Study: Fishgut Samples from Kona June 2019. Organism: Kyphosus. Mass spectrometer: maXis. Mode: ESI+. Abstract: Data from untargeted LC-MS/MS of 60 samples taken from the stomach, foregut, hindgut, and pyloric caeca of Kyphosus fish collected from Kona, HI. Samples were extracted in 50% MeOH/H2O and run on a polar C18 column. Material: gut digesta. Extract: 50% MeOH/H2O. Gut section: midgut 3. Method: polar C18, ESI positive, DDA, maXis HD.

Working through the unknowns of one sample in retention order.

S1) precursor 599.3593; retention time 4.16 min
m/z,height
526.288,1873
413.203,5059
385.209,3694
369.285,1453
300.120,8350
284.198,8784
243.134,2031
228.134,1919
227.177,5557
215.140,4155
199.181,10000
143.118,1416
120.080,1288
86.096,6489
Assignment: Small ions: 143.118 C7H15N2O+, 120.080 C8H10N+, 86.096 C5H12N+. Commonly read as 86.096 (leucine or isoleucine immonium), though other structures fit. No confident formula. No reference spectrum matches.

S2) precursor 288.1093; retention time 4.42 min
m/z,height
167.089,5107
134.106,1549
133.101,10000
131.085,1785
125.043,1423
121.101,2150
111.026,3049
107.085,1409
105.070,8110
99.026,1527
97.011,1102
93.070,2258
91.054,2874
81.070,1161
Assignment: Ion formula probably C13H22NO2S2+.
Assigned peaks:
81.070 = C6H9+
91.054 = C7H7+ (loss of C6H15NO2S2)
93.070 = C7H9+ (loss of C6H13NO2S2)
97.011 = C5H5S+ (loss of C8H17NO2S)
99.026 = C5H7S+ (loss of C8H15NO2S)
105.070 = C8H9+ (loss of C5H13NO2S2)
107.085 = C8H11+ (loss of C5H11NO2S2)
111.026 = C6H7S+ (loss of C7H15NO2S)
121.101 = C9H13+ (loss of C4H9NO2S2)
131.085 = C10H11+ (loss of C3H11NO2S2)
133.101 = C10H13+ (loss of C3H9NO2S2)
167.089 = C10H15S+ (loss of C3H7NO2S)

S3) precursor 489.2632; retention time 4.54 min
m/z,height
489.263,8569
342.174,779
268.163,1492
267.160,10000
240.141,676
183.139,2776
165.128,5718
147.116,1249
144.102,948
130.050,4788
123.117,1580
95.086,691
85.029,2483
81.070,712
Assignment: Candidate ion formulas, none certain: C23H41N2O7S+ (94% of fragment height). Under C23H41N2O7S+: fragments: 342.174 C17H28NO4S+, 267.160 C15H23O4+, 240.141 C13H22NOS+, 183.139 C11H19O2+, 165.128 C11H17O+, 147.116 C11H15+, 144.102 C7H14NO2+, 130.050 C5H8NO3+, 123.117 C9H15+, 95.086 C7H11+, 85.029 C4H5O2+, 81.070 C6H9+. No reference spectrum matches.

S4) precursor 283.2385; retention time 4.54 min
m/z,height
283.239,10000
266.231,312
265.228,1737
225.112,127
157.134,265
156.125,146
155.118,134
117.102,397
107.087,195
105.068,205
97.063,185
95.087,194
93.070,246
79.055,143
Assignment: Ion formula probably C16H31N2O2+.
Assigned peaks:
79.055 = C6H7+
93.070 = C7H9+ (loss of C9H22N2O2)
117.102 = C5H13N2O+ (loss of C11H18O)
155.118 = C8H15N2O+ (loss of C8H16O)
157.134 = C8H17N2O+ (loss of C8H14O)
265.228 = C16H29N2O+ (loss of H2O)
283.239 = C16H31N2O2+ precursor

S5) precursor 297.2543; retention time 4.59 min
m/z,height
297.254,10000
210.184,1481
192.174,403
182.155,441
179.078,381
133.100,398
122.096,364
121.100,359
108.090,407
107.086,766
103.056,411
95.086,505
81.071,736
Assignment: Small ions: 122.096 C8H12N+, 107.086 C8H11+, 95.086 C7H11+. No confident formula. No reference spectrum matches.

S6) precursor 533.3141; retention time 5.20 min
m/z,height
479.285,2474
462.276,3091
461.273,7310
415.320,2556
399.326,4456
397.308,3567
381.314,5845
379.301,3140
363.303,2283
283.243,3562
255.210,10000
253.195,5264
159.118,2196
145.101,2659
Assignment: [M+H]+ of C27H48O8S; a weak lead is 5b-Cyprinol sulfate, CC(CCCC(CO)COS(=O)(=O)O)C1CCC2C3C(O)CC4CC(O)CCC4(C)C3CC(O)C12C or something close to it. Likely class: Steroids and steroid derivatives.
Assigned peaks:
145.101 = C11H13+
159.118 = C12H15+
253.195 = C19H25+
255.210 = C19H27+
283.243 = C21H31+
461.273 = C27H41O4S+ (loss of H8O4)
479.285 = C27H43O5S+ (loss of 3 H2O)

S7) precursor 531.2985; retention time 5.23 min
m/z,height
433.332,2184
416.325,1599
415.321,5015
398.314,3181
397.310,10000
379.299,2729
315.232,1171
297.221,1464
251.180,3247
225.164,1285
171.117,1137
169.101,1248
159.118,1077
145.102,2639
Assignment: The ion is C27H47O8S+.

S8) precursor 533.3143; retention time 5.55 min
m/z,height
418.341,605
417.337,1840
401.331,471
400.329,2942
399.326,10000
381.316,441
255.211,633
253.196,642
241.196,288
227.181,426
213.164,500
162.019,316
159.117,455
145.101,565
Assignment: The ion is C27H49O8S+.
